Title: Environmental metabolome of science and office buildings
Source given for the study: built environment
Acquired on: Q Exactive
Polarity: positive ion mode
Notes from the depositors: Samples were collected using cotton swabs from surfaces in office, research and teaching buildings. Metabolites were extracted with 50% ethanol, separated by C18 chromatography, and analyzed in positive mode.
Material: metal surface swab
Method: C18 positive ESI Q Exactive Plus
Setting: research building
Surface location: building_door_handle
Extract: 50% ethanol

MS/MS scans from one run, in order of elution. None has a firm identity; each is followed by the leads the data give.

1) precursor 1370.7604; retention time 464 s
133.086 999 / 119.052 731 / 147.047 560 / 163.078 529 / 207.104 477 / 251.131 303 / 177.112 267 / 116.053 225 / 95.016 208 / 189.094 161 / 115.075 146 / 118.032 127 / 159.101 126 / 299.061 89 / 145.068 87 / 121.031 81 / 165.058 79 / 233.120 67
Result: Fragments with one fitting formula: 159.101 C8H15O3+, 115.075 C6H11O2+.

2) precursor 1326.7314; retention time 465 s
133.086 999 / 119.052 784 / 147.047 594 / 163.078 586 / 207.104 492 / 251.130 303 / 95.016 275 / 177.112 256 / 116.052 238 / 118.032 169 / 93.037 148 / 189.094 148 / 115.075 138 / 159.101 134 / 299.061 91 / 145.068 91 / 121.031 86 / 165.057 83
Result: Fragments with one fitting formula: 159.101 C8H15O3+, 115.075 C6H11O2+.

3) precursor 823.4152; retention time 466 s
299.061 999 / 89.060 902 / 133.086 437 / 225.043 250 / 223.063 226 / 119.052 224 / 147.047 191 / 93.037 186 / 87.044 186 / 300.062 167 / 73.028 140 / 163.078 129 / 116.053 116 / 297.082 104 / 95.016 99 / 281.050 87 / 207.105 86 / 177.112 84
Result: Tentative composition C38H64NO18+. What was isolated is the M+1 isotope of that ion.

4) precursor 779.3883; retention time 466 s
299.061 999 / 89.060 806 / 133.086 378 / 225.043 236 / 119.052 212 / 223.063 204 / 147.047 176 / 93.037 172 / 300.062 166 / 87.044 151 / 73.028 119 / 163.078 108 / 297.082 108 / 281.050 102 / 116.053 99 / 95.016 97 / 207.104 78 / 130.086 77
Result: Fragments with one fitting formula: 130.086 C6H12NO2+, 89.060 C4H9O2+, 87.044 C4H7O2+, 73.028 C3H5O2+.

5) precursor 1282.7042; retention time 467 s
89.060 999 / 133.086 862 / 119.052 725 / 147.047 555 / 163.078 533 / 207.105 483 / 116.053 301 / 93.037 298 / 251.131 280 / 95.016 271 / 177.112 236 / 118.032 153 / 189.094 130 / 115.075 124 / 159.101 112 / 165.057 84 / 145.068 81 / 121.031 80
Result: Fragments with one fitting formula: 159.101 C8H15O3+, 115.075 C6H11O2+, 89.060 C4H9O2+.

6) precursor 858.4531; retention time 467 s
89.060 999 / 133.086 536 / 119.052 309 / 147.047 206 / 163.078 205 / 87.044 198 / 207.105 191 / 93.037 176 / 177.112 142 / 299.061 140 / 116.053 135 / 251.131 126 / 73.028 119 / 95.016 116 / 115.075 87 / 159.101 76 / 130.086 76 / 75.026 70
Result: Fragments with one fitting formula: 159.101 C8H15O3+, 130.086 C6H12NO2+, 115.075 C6H11O2+, 89.060 C4H9O2+, 87.044 C4H7O2+, 73.028 C3H5O2+.

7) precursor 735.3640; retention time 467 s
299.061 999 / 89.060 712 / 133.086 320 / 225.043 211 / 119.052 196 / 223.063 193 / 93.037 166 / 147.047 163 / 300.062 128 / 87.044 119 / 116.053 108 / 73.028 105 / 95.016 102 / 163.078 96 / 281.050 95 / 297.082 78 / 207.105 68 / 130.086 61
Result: Fragments with one fitting formula: 130.086 C6H12NO2+, 89.060 C4H9O2+, 87.044 C4H7O2+, 73.028 C3H5O2+.

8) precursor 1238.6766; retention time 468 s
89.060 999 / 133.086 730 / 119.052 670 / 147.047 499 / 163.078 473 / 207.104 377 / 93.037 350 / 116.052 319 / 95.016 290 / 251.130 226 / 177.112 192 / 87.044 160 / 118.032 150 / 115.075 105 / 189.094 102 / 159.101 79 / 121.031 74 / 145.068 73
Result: Fragments with one fitting formula: 159.101 C8H15O3+, 115.075 C6H11O2+, 89.060 C4H9O2+, 87.044 C4H7O2+.

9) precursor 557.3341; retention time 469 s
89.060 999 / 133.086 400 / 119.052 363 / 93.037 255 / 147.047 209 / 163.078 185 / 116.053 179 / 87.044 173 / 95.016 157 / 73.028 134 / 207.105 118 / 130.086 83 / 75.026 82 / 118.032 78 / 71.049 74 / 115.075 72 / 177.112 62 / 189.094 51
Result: Fragments with one fitting formula: 130.086 C6H12NO2+, 115.075 C6H11O2+, 89.060 C4H9O2+, 87.044 C4H7O2+, 73.028 C3H5O2+, 71.049 C4H7O+.

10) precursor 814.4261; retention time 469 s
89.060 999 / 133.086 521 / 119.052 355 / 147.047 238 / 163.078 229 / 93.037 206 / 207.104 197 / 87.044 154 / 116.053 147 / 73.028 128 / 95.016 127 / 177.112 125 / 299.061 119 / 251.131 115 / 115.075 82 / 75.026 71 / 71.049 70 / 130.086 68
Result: Fragments with one fitting formula: 130.086 C6H12NO2+, 115.075 C6H11O2+, 89.060 C4H9O2+, 87.044 C4H7O2+, 73.028 C3H5O2+, 71.049 C4H7O+.

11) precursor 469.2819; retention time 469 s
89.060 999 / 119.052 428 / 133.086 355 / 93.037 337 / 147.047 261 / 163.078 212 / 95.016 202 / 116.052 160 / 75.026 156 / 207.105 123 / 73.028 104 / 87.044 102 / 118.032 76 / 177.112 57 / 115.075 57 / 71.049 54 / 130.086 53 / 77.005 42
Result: Fragments with one fitting formula: 130.086 C6H12NO2+, 115.075 C6H11O2+, 89.060 C4H9O2+, 87.044 C4H7O2+, 73.028 C3H5O2+, 71.049 C4H7O+. Formula candidates: C22H45O8S+, score 0.11.

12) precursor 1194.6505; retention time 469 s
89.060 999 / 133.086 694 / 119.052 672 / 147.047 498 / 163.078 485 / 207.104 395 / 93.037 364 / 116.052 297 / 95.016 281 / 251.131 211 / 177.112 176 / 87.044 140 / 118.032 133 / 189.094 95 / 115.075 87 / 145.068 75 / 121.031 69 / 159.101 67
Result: Fragments with one fitting formula: 159.101 C8H15O3+, 115.075 C6H11O2+, 89.060 C4H9O2+, 87.044 C4H7O2+.

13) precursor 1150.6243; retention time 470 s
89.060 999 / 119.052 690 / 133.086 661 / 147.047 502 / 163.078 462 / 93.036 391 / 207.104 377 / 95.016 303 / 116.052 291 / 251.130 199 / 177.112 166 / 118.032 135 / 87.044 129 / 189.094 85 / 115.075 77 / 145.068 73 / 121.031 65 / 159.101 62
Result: Fragments with one fitting formula: 159.101 C8H15O3+, 115.075 C6H11O2+, 89.060 C4H9O2+, 87.044 C4H7O2+.

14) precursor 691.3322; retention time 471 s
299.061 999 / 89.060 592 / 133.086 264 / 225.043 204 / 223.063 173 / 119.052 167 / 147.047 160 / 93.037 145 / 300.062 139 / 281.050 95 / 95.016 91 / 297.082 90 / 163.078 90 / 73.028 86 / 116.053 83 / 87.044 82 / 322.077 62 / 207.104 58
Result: Fragments with one fitting formula: 89.060 C4H9O2+, 87.044 C4H7O2+, 73.028 C3H5O2+.

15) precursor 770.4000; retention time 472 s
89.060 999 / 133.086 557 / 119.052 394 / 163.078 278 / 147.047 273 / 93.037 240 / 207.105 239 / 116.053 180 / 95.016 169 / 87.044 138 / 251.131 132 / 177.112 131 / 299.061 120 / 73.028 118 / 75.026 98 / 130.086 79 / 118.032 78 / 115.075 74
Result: Fragments with one fitting formula: 130.086 C6H12NO2+, 115.075 C6H11O2+, 89.060 C4H9O2+, 87.044 C4H7O2+, 73.028 C3H5O2+.

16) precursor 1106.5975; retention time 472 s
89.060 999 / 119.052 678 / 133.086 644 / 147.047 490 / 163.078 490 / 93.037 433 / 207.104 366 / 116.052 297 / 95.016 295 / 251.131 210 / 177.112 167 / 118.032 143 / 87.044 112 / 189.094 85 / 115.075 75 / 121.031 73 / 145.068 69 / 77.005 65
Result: Fragments with one fitting formula: 115.075 C6H11O2+, 89.060 C4H9O2+, 87.044 C4H7O2+.

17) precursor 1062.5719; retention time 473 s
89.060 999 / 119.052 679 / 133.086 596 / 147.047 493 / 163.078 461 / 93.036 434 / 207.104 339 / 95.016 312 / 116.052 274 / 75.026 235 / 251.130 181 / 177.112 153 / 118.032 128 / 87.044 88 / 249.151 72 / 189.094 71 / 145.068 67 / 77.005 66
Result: Fragments with one fitting formula: 89.060 C4H9O2+, 87.044 C4H7O2+.

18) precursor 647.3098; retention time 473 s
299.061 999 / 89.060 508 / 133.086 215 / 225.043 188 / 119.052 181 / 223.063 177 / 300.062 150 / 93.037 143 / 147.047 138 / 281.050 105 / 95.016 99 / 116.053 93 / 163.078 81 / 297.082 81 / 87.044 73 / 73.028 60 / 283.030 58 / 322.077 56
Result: Fragments with one fitting formula: 89.060 C4H9O2+, 87.044 C4H7O2+, 73.028 C3H5O2+.

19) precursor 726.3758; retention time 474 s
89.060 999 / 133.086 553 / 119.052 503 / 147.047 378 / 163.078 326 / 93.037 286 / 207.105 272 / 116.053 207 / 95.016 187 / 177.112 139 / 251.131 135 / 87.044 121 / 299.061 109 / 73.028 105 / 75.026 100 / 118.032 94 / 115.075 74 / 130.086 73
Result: Fragments with one fitting formula: 130.086 C6H12NO2+, 115.075 C6H11O2+, 89.060 C4H9O2+, 87.044 C4H7O2+, 73.028 C3H5O2+.

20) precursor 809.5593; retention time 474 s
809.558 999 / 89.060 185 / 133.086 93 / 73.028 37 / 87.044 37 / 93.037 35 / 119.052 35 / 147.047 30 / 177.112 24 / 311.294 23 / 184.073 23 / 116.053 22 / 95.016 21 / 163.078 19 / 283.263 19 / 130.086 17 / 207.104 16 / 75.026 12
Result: [M+Na]+ of C40H82O14; a weak lead is CCCCCCCCCCCCCCOCCOCCOCCOCCOCCOCCOCCOCCOCCOCCOCCOCCOCCO or something close to it. This ion alone may not settle the call.
Peak formulas, by exact mass: 73.028 C3H5O2+; 87.044 C4H7O2+; 89.060 C4H9O2+; 184.073 C9H12O4+•; 283.263 C18H35O2+; 311.294 C20H39O2+; 809.558 C40H82NaO14+ (precursor)

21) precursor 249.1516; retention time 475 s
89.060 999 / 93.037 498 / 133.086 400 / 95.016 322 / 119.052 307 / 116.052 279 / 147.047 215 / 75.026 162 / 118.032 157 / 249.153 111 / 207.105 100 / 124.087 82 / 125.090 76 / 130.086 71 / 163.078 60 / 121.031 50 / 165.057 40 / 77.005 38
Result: Formula candidates: C12H25O3S+, score 0.65. The first would be C12H24O3S as [M+H]+. Assuming C12H25O3S+: peaks explained: 207.105 C9H19O3S+, 165.057 C6H13O3S+, 163.078 C7H15O2S+, 147.047 C6H11O2S+, 121.031 C4H9O2S+, 119.052 C5H11OS+, 95.016 C2H7O2S+, 93.037 C3H9OS+, 75.026 C3H7S+.

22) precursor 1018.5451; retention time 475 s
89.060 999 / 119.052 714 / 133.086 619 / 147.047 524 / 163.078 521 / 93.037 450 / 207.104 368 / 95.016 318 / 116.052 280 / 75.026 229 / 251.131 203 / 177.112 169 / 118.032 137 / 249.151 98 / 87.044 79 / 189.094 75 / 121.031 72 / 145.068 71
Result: Fragments with one fitting formula: 89.060 C4H9O2+, 87.044 C4H7O2+.

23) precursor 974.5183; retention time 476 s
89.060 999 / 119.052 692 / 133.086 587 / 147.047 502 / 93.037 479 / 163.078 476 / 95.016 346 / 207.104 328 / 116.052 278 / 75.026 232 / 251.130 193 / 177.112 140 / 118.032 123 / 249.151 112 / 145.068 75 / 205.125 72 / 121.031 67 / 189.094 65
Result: Fragments with one fitting formula: 89.060 C4H9O2+.

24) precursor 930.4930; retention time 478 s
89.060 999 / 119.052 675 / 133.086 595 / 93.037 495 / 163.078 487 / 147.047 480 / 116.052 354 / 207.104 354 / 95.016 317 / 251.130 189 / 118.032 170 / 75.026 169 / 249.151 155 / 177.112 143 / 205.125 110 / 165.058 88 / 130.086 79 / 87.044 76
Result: Fragments with one fitting formula: 130.086 C6H12NO2+, 89.060 C4H9O2+, 87.044 C4H7O2+.

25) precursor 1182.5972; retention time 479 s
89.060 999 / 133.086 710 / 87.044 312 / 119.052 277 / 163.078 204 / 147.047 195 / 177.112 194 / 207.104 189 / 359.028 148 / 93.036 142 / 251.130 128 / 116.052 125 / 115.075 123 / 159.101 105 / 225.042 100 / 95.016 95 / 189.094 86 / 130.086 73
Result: Fragments with one fitting formula: 159.101 C8H15O3+, 130.086 C6H12NO2+, 115.075 C6H11O2+, 89.060 C4H9O2+, 87.044 C4H7O2+.
